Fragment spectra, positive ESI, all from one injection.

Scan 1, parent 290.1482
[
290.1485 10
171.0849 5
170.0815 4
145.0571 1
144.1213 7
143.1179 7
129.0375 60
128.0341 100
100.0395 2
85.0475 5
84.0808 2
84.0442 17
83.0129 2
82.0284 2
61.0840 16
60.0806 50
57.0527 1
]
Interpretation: Ion C13H21N3NaO3+, likely [M+Na]+ of C13H21N3O3; structure open. Class: Carboxylic acids and derivatives. Another ion of the same compound would help confirm this. Estimated probability 0.88. tR 2.3 min.
Assigned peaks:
- m/z 60.0806 C3H10N+
- m/z 84.0442 C4H6NO+
- m/z 128.0341 C5H6NO3+
- m/z 143.1179 C7H15N2O+
- m/z 170.0815 C8H12NO3+
- m/z 290.1485 C13H21N3NaO3+ (precursor)

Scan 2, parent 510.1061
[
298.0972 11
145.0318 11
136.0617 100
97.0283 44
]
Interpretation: Ion C16H25N5O10PS+, likely [M+H]+ of C16H24N5O10PS; structure open. Class: Purine nucleotides. Estimated probability 0.83. tR 2.0 min.
Assigned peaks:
- m/z 97.0283 C5H5O2+
- m/z 136.0617 C5H6N5+
- m/z 145.0318 C6H9O2S+
- m/z 298.0972 C11H16N5O3S+
Structure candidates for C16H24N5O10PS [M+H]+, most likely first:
- CSCC1OC(n2cnc3c(=N)n(C4OC(COP(=O)(O)O)C(O)C4O)cnc32)C(O)C1O (in silico), p=11%
- something else, p=89%

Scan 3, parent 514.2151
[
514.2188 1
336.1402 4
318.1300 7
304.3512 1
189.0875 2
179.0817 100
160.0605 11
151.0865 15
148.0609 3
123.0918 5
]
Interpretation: Candidate ion formulas, none certain: C21H32N5O10+, score 0.21. Small ions: 160.0605 C6H10NO4+, 151.0865 C8H11N2O+, 123.0918 C7H11N2+. tR 2.0 min.

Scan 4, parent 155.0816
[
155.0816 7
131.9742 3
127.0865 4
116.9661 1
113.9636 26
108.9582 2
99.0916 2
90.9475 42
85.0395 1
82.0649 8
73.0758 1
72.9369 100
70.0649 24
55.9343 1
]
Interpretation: Best ion formula, uncertain: C7H11N2O2+. Some main peaks are unassigned, so the spectrum may be mixed. tR 2.3 min.

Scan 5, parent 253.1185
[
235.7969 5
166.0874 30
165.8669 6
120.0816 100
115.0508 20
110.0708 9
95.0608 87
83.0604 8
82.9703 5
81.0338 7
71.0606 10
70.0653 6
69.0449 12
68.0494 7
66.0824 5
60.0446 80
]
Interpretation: Tentatively Ser-phe, NC(CO)C(=O)NC(Cc1ccccc1)C(=O)O or a related isomer (C12H16N2O4, [M+H]+). Class: Carboxylic acids and derivatives. Estimated probability 0.65. tR 2.4 min.
Assigned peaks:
- m/z 60.0446 C2H6NO+
- m/z 68.0494 C4H6N+
- m/z 69.0449 C3H5N2+
- m/z 70.0653 C4H8N+
- m/z 71.0606 C3H7N2+
- m/z 81.0338 C5H5O+
- m/z 83.0604 C4H7N2+
- m/z 95.0608 C5H7N2+
- m/z 115.0508 C4H7N2O2+
- m/z 120.0816 C8H10N+
Structure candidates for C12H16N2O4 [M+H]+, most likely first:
- Ser-phe, NC(CO)C(=O)NC(Cc1ccccc1)C(=O)O, p=65%
- something else, p=35%

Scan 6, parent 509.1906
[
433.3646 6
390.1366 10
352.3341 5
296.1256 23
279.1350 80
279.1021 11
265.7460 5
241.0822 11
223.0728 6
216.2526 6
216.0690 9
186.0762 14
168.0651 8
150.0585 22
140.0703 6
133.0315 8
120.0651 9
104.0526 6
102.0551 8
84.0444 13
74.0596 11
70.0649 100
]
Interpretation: Ion C19H33N4O10S+, likely [M+H]+ of C19H32N4O10S; structure open. Class: Carboxylic acids and derivatives. Estimated probability 0.86. tR 2.2 min.
Assigned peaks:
- m/z 70.0649 C4H8N+
- m/z 74.0596 C3H8NO+
- m/z 84.0444 C4H6NO+
- m/z 102.0551 C4H8NO2+
- m/z 104.0526 C4H10NS+
- m/z 120.0651 C4H10NO3+
- m/z 133.0315 C5H9O2S+
- m/z 140.0703 C7H10NO2+
- m/z 150.0585 C5H12NO2S+
- m/z 168.0651 C8H10NO3+
- m/z 186.0762 C8H12NO4+
- m/z 216.0690 C9H14NO3S+
- m/z 241.0822 C10H13N2O5+
- m/z 296.1256 C15H20O6+•

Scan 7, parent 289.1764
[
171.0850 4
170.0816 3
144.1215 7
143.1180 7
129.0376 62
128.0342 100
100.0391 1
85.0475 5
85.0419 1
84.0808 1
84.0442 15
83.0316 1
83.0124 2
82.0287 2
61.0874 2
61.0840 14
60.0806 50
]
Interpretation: Best ion formula, uncertain: C13H25N2O5+. Estimated probability 0.57. tR 2.3 min.
Assigned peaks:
- m/z 60.0806 C3H10N+
- m/z 84.0442 C4H6NO+
- m/z 128.0342 C5H6NO3+
- m/z 143.1180 C7H15N2O+

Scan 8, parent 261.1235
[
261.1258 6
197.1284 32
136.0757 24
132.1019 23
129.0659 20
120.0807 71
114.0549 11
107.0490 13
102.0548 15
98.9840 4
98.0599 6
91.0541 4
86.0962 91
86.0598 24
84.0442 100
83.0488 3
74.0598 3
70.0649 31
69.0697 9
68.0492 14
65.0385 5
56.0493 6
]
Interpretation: Likely cyclo(tyrosyl-prolyl), O=C1NC(Cc2ccc(O)cc2)C(=O)N2CCCC12 or a close isomer (C14H16N2O3, [M+H]+). Class: Carboxylic acids and derivatives. Estimated probability 0.71. tR 2.0 min.
Assigned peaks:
- m/z 56.0493 C3H6N+
- m/z 65.0385 C5H5+
- m/z 68.0492 C4H6N+
- m/z 69.0697 C5H9+
- m/z 70.0649 C4H8N+
- m/z 84.0442 C4H6NO+
- m/z 86.0598 C4H8NO+
- m/z 86.0962 C5H12N+
- m/z 98.0599 C5H8NO+
- m/z 102.0548 C4H8NO2+
- m/z 107.0490 C7H7O+
- m/z 114.0549 C5H8NO2+
- m/z 120.0807 C8H10N+
- m/z 129.0659 C5H9N2O2+
- m/z 136.0757 C8H10NO+
- m/z 261.1258 C14H17N2O3+ (precursor)
Structure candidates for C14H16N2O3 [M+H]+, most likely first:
- cyclo(Phe-4-Hyp), O=C1C(Cc2ccccc2)N=C(O)C2CC(O)CN12, p=28%
- cyclo(tyrosyl-prolyl), O=C1NC(Cc2ccc(O)cc2)C(=O)N2CCCC12, p=25%
- cyclo(-L-Phe-D-6-Hyp), O=C1C(Cc2ccccc2)N=C(O)C2(O)CCCN12, p=12%
- something else, p=35%

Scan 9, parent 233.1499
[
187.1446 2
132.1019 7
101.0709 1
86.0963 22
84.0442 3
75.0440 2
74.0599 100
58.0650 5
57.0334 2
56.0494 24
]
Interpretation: Ion C10H21N2O4+, likely [M+H]+ of C10H20N2O4; structure open. Class: Carboxylic acids and derivatives. Estimated probability 0.99. tR 2.1 min.
Assigned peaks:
- m/z 56.0494 C3H6N+
- m/z 58.0650 C3H8N+
- m/z 74.0599 C3H8NO+
- m/z 86.0963 C5H12N+
- m/z 132.1019 C6H14NO2+
Structure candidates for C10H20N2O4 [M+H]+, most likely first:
- Threonylleucine, CC(C)CC(NC(=O)C(N)C(C)O)C(=O)O, p=30%
- Thr-Ile, CCC(C)C(NC(=O)C(N)C(C)O)C(=O)O, p=10%
- something else, p=60%

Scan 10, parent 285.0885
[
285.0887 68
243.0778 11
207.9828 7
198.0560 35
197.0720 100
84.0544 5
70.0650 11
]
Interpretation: Tentatively 2-acetamido-4-(2-acetamidoethylsulfanyl)butanoic acid, CC(=O)NCCSCCC(NC(C)=O)C(=O)O (C10H18N2O4S, [M+Na]+). Class: Carboxylic acids and derivatives. Another ion of the same compound would help confirm this. Estimated probability 0.63. tR 2.0 min.
Assigned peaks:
- m/z 70.0650 C4H8N+
- m/z 197.0720 C7H14N2NaOS+ (loss of C3H4O3)
- m/z 198.0560 C7H13NNaO2S+ (loss of C3H5NO2)
- m/z 243.0778 C8H16N2NaO3S+ (loss of C2H2O)
- m/z 285.0887 C10H18N2NaO4S+ (precursor)

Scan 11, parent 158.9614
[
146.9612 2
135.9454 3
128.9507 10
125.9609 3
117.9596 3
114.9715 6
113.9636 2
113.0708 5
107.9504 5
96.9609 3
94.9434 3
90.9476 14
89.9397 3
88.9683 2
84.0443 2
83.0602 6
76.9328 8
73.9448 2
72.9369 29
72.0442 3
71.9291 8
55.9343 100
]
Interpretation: Reads as inorganic or metal-containing ion. Estimated probability 0.80. tR 2.1 min.

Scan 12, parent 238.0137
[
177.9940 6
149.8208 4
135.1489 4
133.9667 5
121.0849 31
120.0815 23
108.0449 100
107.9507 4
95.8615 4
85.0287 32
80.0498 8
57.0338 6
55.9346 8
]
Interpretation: Small ions: 85.0287 C4H5O2+, 57.0338 C3H5O+. tR 2.0 min.

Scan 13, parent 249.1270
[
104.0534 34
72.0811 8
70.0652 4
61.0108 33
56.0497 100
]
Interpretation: Tentatively met-val, CSCCC(N)C(=O)NC(C(=O)O)C(C)C or a related isomer (C10H20N2O3S, [M+H]+). Class: Carboxylic acids and derivatives. Estimated probability 0.61. tR 2.1 min.
Assigned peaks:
- m/z 56.0497 C3H6N+
- m/z 61.0108 C2H5S+
- m/z 70.0652 C4H8N+
- m/z 72.0811 C4H10N+
- m/z 104.0534 C4H10NS+
Structure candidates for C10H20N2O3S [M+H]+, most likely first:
- met-val, CSCCC(N)C(=O)NC(C(=O)O)C(C)C, p=61%
- something else, p=39%

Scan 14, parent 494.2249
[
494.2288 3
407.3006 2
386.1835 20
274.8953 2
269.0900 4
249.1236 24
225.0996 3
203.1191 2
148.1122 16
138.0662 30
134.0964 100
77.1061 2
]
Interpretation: Candidate ion formulas, none certain: C22H32N5O8+, score 0.14. Small ions: 148.1122 C10H14N+, 138.0662 C6H8N3O+, 134.0964 C9H12N+. tR 2.2 min.

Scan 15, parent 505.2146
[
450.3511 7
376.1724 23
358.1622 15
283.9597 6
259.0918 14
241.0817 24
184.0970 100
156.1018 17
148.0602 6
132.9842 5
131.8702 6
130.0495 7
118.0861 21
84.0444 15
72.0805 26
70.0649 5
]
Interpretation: Ion C20H33N4O11+, likely [M+H]+ of C20H32N4O11; structure open. This scan alone may not settle the call. Estimated probability 0.87. tR 2.3 min.
Assigned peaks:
- m/z 70.0649 C4H8N+
- m/z 72.0805 C4H10N+
- m/z 84.0444 C4H6NO+
- m/z 118.0861 C5H12NO2+
- m/z 130.0495 C5H8NO3+
- m/z 148.0602 C5H10NO4+
- m/z 156.1018 C8H14NO2+
- m/z 184.0970 C9H14NO3+
- m/z 241.0817 C10H13N2O5+
- m/z 259.0918 C10H15N2O6+
Structure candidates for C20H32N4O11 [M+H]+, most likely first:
- CCCC(NC(=O)CCC(NC(=O)CCC(NC(=O)CCC(N)C(=O)O)C(=O)O)C(=O)O)C(=O)O, p=12%
- CC(C)C(NC(=O)CCC(NC(=O)CCC(NC(=O)CCC(N)C(=O)O)C(=O)O)C(=O)O)C(=O)O (in silico), p=4%
- something else, p=84%

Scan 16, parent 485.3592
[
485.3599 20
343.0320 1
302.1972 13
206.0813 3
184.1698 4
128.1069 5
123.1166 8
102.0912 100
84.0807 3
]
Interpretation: [M+H]+ of C26H48N2O6, probably CC1(C)CC(OC(=O)CCC(=O)OC2CC(C)(C)N(CCO)C(C)(C)C2)CC(C)(C)N1CCO. Estimated probability 0.72. tR 2.4 min.
Assigned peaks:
- m/z 102.0912 C5H12NO+
- m/z 123.1166 C9H15+
- m/z 128.1069 C7H14NO+
- m/z 485.3599 C26H49N2O6+ (precursor)
Structure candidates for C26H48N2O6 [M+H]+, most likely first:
- CC1(C)CC(OC(=O)CCC(=O)OC2CC(C)(C)N(CCO)C(C)(C)C2)CC(C)(C)N1CCO, p=72%
- CCON1C(C)(C)CC(OC(=O)CCC(=O)OC2CC(C)(C)N(OCC)C(C)(C)C2)CC1(C)C, p=4%
- something else, p=24%

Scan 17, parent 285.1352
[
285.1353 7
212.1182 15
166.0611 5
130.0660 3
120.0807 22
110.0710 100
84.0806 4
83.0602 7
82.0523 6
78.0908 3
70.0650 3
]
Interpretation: Tentatively CYCLO(-HIS-PHE), O=C1NC(Cc2cnc[nH]2)C(=O)NC1Cc1ccccc1 or a related isomer (C15H16N4O2, [M+H]+). Class: Carboxylic acids and derivatives. Estimated probability 0.64. tR 2.2 min.
Assigned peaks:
- m/z 83.0602 C4H7N2+
- m/z 110.0710 C5H8N3+
- m/z 120.0807 C8H10N+
- m/z 166.0611 C7H8N3O2+
- m/z 212.1182 C13H14N3+ (loss of C2H3NO2)
- m/z 285.1353 C15H17N4O2+ (precursor)
Structure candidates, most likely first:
- CYCLO(-HIS-PHE), O=C1NC(Cc2cnc[nH]2)C(=O)NC1Cc1ccccc1 as [M+H]+, p=64%
- Phe-his, NC(Cc1ccccc1)C(=O)NC(Cc1cnc[nH]1)C(=O)O as [M+H-H2O]+, p=5%
- something else, p=31%

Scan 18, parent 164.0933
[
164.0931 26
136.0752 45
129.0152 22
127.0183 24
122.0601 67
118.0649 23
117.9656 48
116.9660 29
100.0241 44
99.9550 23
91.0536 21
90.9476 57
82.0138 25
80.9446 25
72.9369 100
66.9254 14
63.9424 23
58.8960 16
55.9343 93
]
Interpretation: Small ions: 136.0752 C8H10NO+, 122.0601 C7H8NO+, 118.0649 C8H8N+. Commonly read as 136.0752 (tyrosine immonium), though other structures fit. tR 2.2 min.

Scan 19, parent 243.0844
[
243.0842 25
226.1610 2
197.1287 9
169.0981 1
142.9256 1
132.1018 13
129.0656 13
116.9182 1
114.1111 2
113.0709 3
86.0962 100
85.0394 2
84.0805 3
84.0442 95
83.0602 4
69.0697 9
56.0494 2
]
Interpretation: Small ions: 84.0442 C4H6NO+, 69.0697 C5H9+. Commonly read as 84.0442 (glutamate or glutamine fragment), though other structures fit. tR 2.0 min.

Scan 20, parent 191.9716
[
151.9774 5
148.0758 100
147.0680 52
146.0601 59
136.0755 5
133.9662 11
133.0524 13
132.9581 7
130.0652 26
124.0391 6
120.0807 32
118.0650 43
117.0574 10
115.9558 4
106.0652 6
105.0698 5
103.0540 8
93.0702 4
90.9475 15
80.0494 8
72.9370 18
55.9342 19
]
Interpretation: No annotation. tR 2.4 min.

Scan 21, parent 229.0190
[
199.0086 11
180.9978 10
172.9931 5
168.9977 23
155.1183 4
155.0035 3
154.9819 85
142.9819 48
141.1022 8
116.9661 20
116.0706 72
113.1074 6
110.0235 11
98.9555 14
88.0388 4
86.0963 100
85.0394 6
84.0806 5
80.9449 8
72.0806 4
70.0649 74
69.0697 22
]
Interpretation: Losses from the precursor: CH2O to 199.0086, C2H4O2 to 168.9977. tR 2.2 min.

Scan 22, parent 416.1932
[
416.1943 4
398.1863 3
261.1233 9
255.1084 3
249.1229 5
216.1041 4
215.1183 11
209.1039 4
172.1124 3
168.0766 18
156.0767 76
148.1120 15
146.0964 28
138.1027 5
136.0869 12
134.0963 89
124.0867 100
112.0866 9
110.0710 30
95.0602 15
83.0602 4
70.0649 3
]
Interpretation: Ion C20H26N5O5+, likely [M+H]+ of C20H25N5O5; structure open. Class: Carboxylic acids and derivatives. Estimated probability 0.73. tR 2.4 min.
Assigned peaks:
- m/z 83.0602 C4H7N2+
- m/z 95.0602 C5H7N2+
- m/z 110.0710 C5H8N3+
- m/z 112.0866 C5H10N3+
- m/z 124.0867 C6H10N3+
- m/z 134.0963 C9H12N+
- m/z 136.0869 C7H10N3+
- m/z 138.1027 C7H12N3+
- m/z 146.0964 C10H12N+
- m/z 148.1120 C10H14N+
- m/z 156.0767 C6H10N3O2+
- m/z 168.0766 C7H10N3O2+
- m/z 209.1039 C9H13N4O2+
- m/z 215.1183 C13H15N2O+
- m/z 249.1229 C13H17N2O3+
- m/z 261.1233 C14H17N2O3+
- m/z 416.1943 C20H26N5O5+ (precursor)

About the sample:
Species: Amycolatopsis japonicum
Instrument: Orbitrap ID-X
Preparation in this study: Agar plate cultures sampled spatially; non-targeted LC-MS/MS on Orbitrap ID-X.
Sample: setting: agar plate
Study: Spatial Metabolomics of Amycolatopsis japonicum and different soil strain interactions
